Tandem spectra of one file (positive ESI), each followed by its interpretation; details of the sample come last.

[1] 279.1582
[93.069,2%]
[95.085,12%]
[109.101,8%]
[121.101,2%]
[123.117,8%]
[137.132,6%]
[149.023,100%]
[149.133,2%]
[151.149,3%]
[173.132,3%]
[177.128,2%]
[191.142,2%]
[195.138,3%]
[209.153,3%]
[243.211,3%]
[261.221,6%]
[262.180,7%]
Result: Ion C16H23O4+, likely [M+H]+ of C16H22O4; structure open. RT = 8.2 min.
Assigned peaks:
m/z 95.085 C7H11+ (C9H12O4 lost)
m/z 109.101 C8H13+ (C8H10O4 lost)
m/z 123.117 C9H15+ (C7H8O4 lost)
m/z 137.132 C10H17+ (C6H6O4 lost)
m/z 149.023 C8H5O3+ (C8H18O lost)
Possible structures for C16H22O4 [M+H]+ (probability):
30% Dibutyl phthalate, CCCCOC(=O)c1ccccc1C(=O)OCCCC
7% Diisobutyl phthalate, CC(C)COC(=O)c1ccccc1C(=O)OCC(C)C
5% MEHP, CCCCC(CC)COC(=O)c1ccccc1C(=O)O
58% other

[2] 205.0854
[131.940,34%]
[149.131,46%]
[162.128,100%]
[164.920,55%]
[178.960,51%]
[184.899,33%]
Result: Likely inorganic or metal-containing ion. This scan alone may not settle the call. RT = 8.4 min

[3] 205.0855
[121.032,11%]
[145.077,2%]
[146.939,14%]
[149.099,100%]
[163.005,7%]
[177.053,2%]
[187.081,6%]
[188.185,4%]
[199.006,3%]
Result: Tentative composition C12H13O3+. This scan alone may not settle the call. Much of the strong signal is not assigned to this ion. RT = 8.5 min

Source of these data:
Mass spectrometer: LTQ Velos ETD
Run type: pooled QC
Method: LC-MS/MS lipidomics positive mode
Study: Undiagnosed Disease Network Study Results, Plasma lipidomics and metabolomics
